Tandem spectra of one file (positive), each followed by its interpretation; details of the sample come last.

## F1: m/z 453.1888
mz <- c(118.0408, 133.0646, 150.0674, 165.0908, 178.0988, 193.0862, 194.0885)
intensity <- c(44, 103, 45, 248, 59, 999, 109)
label <- c(NA, "C9H9O+", NA, "C10H13O2+", NA, "C11H13O3+", NA)
What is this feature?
[M+Na]+ of C24H30O7; best candidate, uncertain: C=CCc1cc(OC)c(OC(C)C(OC(C)=O)c2ccc(OC)c(OC)c2)c(OC)c1. Likely class: Benzene and substituted derivatives. Observed at 12.1 min.
Structure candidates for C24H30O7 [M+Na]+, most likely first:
C=CCc1cc(OC)c(OC(C)C(OC(C)=O)c2ccc(OC)c(OC)c2)c(OC)c1: 53%
C=CCc1ccc(OC)c(OC(C)C(OC(C)=O)c2ccc(OC)c(OC)c2)c1OC: 10%
none of these: 37%

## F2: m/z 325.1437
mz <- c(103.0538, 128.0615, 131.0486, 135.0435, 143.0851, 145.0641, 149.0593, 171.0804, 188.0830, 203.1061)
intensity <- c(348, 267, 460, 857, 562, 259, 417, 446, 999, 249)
label <- c("C8H7+", "C10H8+•", "C9H7O+ loss of C11H14O3", "C8H7O2+ loss of C12H14O2", "C11H11+ loss of C9H10O4", "C10H9O+ loss of C10H12O3", "C9H9O2+ loss of C11H12O2", "C12H11O+ loss of C8H10O3", "C12H12O2+•", "C13H15O2+ loss of C7H6O2")
Annotation?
[M+H]+ of C20H20O4; best candidate, uncertain: Licarin, CC=Cc1cc(OC)c2c(c1)C(C)C(c1ccc3c(c1)OCO3)O2. Observed at 7.6 min.
Structure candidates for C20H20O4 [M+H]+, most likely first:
Licarin, CC=Cc1cc(OC)c2c(c1)C(C)C(c1ccc3c(c1)OCO3)O2: 57%
CC=Cc1cc(OC)c2c(c1)C(C)C(c1ccc3cc1OCO3)O2: 3%
none of these: 40%

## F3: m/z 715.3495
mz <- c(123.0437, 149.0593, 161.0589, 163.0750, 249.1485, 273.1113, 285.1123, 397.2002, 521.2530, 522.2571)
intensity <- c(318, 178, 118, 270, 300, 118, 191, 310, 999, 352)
label <- c("C7H7O2+", "C9H9O2+", "C10H9O2+", "C10H11O2+", "C15H21O3+", "C16H17O4+", "C17H17O4+", "C24H29O5+", "C31H37O7+ loss of C11H14O3", NA)
Best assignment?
Tentative composition C42H51O10+. Observed at 7.9 min.

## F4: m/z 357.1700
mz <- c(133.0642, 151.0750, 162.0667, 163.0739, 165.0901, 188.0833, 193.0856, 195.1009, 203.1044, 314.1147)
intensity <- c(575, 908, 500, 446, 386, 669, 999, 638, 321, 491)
label <- c("C9H9O+", "C9H11O2+", "C10H10O2+•", NA, "C10H13O2+ loss of C11H12O3", "C12H12O2+•", "C11H13O3+ loss of C10H12O2", "C11H15O3+ loss of C10H10O2", NA, "C18H18O5+•")
What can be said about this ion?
Composition C21H25O5+; not identified further. Observed at 7.5 min.
Structure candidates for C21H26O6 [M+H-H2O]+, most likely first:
C=CCc1cc(OC)c(OC(C)C(O)c2ccc(O)c(OC)c2)c(OC)c1: 20%
none of these: 80%

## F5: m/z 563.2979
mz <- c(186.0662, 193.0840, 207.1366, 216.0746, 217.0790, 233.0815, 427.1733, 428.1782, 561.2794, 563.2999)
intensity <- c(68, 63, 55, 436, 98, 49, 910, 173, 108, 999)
label <- c(NA, "C9H14NaO3+", NA, "C11H13NaO3+•", NA, "C13H13O4+", NA, NA, NA, "precursor")
Which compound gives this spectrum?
Tentative composition C32H44NaO7+. Observed at 8.4 min.

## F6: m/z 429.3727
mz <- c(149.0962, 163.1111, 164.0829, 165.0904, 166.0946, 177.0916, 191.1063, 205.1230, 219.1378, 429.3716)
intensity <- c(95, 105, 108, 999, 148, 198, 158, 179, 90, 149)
label <- c("C10H13O+", "C11H15O+", "C10H12O2+•", "C10H13O2+", NA, "C11H13O2+", "C12H15O2+", "C13H17O2+", "C14H19O2+", "precursor")
Which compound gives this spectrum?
Ion C29H49O2+, likely [M+H]+ of C29H48O2; structure open. Observed at 10.9 min.
Structure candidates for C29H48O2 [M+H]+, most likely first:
C=C(C)CCCC(C)CCCC(C)CCCC1(C)CCc2c(C)c(O)c(C)c(C)c2O1: 30%
C=C(C)C(CCC(C)CCCC(C)C)CCC1(C)CCc2c(C)c(O)c(C)c(C)c2O1: 3%
none of these: 67%

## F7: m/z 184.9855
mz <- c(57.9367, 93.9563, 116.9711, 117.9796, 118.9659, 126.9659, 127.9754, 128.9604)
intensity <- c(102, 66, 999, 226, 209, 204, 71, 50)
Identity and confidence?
Likely inorganic or metal-containing ion. Observed at 12.9 min.

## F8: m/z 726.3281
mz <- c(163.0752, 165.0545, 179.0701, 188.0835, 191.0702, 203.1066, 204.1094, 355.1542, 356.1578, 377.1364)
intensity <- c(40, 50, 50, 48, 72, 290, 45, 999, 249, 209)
label <- c(NA, "C9H9O3+", "C10H11O3+", NA, "C11H11O3+", "C13H15O2+", NA, "C21H23O5+", NA, "C23H21O5+")
Identity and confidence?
[2M+NH4]+ of C21H22O5; best candidate, uncertain: CC=Cc1cc(OC)c2c(c1)C(C)C(c1cc(OC)c3c(c1)OCO3)O2. This ion alone may not settle the call. Observed at 7.6 min.

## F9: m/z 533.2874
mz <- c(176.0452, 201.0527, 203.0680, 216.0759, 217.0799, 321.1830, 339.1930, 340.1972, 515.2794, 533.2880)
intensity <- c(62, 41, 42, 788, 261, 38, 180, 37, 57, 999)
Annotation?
Unknown. Observed at 7.9 min.

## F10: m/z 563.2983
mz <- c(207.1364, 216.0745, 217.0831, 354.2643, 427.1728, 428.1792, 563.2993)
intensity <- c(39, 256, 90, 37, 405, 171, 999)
label <- c(NA, "C11H13NaO3+•", "C11H14NaO3+", NA, NA, "C22H29NaO7+•", "precursor")
What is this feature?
Tentative composition C32H44NaO7+. Observed at 8.5 min.

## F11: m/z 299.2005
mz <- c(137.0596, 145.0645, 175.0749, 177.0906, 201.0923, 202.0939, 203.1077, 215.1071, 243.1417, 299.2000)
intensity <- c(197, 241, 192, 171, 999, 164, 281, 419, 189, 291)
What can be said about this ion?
Composition C20H27O2+; not identified further. This ion alone may not settle the call. Observed at 7.7 min.

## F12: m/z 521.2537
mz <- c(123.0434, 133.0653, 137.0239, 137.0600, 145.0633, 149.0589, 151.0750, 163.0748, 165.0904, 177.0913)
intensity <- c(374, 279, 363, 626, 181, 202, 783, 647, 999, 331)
label <- c("C7H7O2+", "C9H9O+", "C7H5O3+", "C8H9O2+", NA, "C9H9O2+", "C9H11O2+", "C10H11O2+", "C10H13O2+", "C11H13O2+")
Which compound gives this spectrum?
Ion C31H37O7+, likely [M+H]+ of C31H36O7; structure open. Observed at 7.7 min.

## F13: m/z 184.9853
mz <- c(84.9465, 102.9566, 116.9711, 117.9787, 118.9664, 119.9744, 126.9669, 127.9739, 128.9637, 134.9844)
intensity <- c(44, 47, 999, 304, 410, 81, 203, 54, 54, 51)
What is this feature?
Likely inorganic or metal-containing ion. Observed at 11.8 min.

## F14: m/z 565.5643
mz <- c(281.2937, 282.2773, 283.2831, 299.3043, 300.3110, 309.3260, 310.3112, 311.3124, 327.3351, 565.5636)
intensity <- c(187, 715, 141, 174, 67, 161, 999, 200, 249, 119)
label <- c("C18H37N2+", NA, NA, "C18H39N2O+", NA, "C20H41N2+", "C20H40NO+", NA, NA, "precursor")
Identity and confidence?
Tentatively N-[2-(hexadecanoylamino)ethyl]octadecanamide, CCCCCCCCCCCCCCCCCC(=O)NCCNC(=O)CCCCCCCCCCCCCCC or a related isomer (C36H72N2O2, [M+H]+). Observed at 13.1 min.
Structure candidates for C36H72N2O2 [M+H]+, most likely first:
N-[2-(hexadecanoylamino)ethyl]octadecanamide, CCCCCCCCCCCCCCCCCC(=O)NCCNC(=O)CCCCCCCCCCCCCCC: 64%
none of these: 36%

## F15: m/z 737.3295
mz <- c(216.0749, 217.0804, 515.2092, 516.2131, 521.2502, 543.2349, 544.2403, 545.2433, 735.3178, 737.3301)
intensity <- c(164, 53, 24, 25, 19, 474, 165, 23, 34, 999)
label <- c("C11H13NaO3+•", NA, NA, NA, "C29H38NaO7+", NA, NA, NA, NA, "precursor")
Best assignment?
Ion C42H50NaO10+, likely [M+Na]+ of C42H50O10; structure open. Observed at 7.9 min.

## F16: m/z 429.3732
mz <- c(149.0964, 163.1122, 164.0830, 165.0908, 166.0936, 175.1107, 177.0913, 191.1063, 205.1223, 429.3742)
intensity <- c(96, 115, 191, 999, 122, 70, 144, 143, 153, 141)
label <- c("C10H13O+", "C11H15O+", "C10H12O2+•", "C10H13O2+", NA, "C12H15O+", "C11H13O2+", "C12H15O2+", "C13H17O2+", "precursor")
Which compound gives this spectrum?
Ion C29H49O2+, likely [M+H]+ of C29H48O2; structure open. Observed at 10.4 min.
Structure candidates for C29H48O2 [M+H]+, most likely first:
C=C(C)CCCC(C)CCCC(C)CCCC1(C)CCc2c(C)c(O)c(C)c(C)c2O1: 30%
C=C(C)C(CCC(C)CCCC(C)C)CCC1(C)CCc2c(C)c(O)c(C)c(C)c2O1: 3%
none of these: 67%

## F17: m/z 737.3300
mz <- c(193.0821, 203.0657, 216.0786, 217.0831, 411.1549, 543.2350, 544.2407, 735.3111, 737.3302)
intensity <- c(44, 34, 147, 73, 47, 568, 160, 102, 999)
label <- c(NA, NA, "C13H12O3+•", NA, "C25H24NaO4+", NA, NA, NA, "precursor")
Identity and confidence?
Ion C42H50NaO10+, likely [M+Na]+ of C42H50O10; structure open. Observed at 7.9 min.

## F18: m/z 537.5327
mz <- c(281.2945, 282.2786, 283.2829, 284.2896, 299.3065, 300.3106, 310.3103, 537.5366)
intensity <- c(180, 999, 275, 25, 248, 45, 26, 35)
label <- c("C18H37N2+", "C18H36NO+", NA, NA, "C18H39N2O+", NA, NA, "precursor")
Annotation?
Tentatively N-[2-(hexadecanoylamino)ethyl]hexadecanamide, CCCCCCCCCCCCCCCC(=O)NCCNC(=O)CCCCCCCCCCCCCCC or a related isomer (C34H68N2O2, [M+H]+). Likely class: Fatty Acyls. Observed at 11.9 min.
Structure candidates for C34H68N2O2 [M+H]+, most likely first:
N-[2-(hexadecanoylamino)ethyl]hexadecanamide, CCCCCCCCCCCCCCCC(=O)NCCNC(=O)CCCCCCCCCCCCCCC: 68%
none of these: 32%

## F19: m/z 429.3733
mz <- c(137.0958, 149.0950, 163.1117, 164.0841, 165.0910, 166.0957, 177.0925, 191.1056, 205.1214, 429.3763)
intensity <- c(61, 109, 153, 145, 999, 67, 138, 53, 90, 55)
label <- c("C9H13O+", "C10H13O+", "C11H15O+", NA, "C10H13O2+", NA, NA, "C12H15O2+", "C13H17O2+", "precursor")
What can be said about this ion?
Ion C29H49O2+, likely [M+H]+ of C29H48O2; structure open. Observed at 13.2 min.
Structure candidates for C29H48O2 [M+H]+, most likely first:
C=C(C)CCCC(C)CCCC(C)CCCC1(C)CCc2c(C)c(O)c(C)c(C)c2O1: 30%
C=C(C)C(CCC(C)CCCC(C)C)CCC1(C)CCc2c(C)c(O)c(C)c(C)c2O1: 3%
none of these: 67%

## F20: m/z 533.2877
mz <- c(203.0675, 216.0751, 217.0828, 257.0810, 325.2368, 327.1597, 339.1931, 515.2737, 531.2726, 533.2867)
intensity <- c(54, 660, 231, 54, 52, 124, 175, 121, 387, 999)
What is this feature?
Unknown. Observed at 7.7 min.

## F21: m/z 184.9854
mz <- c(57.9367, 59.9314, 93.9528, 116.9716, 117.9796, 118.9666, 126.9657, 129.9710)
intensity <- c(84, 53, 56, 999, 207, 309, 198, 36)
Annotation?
Likely inorganic or metal-containing ion. Observed at 12.4 min.

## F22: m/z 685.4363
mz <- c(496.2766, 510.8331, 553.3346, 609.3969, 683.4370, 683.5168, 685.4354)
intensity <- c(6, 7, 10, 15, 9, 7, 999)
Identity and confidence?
Composition C42H63NaO4P+; not identified further. This ion alone may not settle the call. Observed at 11.8 min.

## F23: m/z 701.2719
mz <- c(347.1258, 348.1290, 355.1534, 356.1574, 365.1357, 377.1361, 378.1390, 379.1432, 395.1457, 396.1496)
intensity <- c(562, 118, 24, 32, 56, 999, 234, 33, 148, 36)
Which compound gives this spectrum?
Candidate ion formulas, none certain: C42H36F3N4O3+ 0.30. Observed at 7.7 min.

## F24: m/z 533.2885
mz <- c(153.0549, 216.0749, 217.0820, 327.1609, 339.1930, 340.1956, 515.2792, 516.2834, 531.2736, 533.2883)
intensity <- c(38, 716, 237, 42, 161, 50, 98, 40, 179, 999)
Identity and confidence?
Low-mass fragments fit 153.0549 C8H9O3+. Candidate ion formulas, none certain: C27H42N4O5P+ 0.43. Observed at 7.8 min.

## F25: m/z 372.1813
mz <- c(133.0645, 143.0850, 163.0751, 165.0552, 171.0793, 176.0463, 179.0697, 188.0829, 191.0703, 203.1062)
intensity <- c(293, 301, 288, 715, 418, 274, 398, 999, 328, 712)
label <- c("C9H9O+", "C11H11+", "C10H11O2+", "C9H9O3+", NA, "C10H8O3+•", "C10H11O3+ loss of C11H15NO2", "C12H12O2+•", "C11H11O3+ loss of C10H15NO2", "C13H15O2+ loss of C8H11NO3")
What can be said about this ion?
[M+NH4]+ of C21H22O5, probably CC=Cc1cc(OC)c2c(c1)C(C)C(c1cc(OC)c3c(c1)OCO3)O2. Observed at 7.6 min.
Structure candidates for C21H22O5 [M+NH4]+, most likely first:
CC=Cc1cc(OC)c2c(c1)C(C)C(c1cc(OC)c3c(c1)OCO3)O2: 71%
none of these: 29%

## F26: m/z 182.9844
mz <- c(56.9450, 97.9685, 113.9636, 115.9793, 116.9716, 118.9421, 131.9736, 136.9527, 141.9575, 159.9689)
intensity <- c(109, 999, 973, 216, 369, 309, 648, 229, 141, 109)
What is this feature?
Likely inorganic or metal-containing ion. Observed at 13.3 min.

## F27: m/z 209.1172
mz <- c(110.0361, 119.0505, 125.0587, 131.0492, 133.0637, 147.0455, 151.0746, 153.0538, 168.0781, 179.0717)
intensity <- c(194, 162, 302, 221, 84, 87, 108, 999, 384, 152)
label <- c("C6H6O2+•", NA, "C7H9O2+ loss of C5H8O", "C9H7O+ loss of C3H10O2", "C9H9O+ loss of C3H8O2", NA, "C9H11O2+ loss of C3H6O", "C8H9O3+ loss of C4H8", "C9H12O3+•", NA)
Which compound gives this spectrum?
Tentative composition C12H17O3+. The call may need more than this one scan. Observed at 13.5 min.
Structure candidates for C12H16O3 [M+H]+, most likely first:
Elemicin, C=CCc1cc(OC)c(OC)c(OC)c1: 25%
gamma-Asarone, C=CCc1cc(OC)c(OC)cc1OC: 9%
none of these: 66%

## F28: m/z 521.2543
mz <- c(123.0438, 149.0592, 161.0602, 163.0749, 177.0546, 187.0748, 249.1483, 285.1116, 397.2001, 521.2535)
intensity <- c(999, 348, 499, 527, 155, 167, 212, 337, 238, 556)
label <- c("C7H7O2+", "C9H9O2+", "C10H9O2+", "C10H11O2+", "C10H9O3+", "C12H11O2+", "C15H21O3+", "C17H17O4+", "C24H29O5+ loss of C7H8O2", "precursor")
Best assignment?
Tentative composition C31H37O7+. Observed at 7.9 min.

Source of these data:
Source given for the study: food metagenome
Acquired on: maXis
Sample: setting: solid material, frozen; food category: food_source_plant; extract: ethanol-water (19:1); method: C18 reverse phase UHPLC, ESI positive, Bruker maXis impact HD; material: Nutmeg_dried
Project: GFOP - Food - Beverage - Data set 1
Keywords: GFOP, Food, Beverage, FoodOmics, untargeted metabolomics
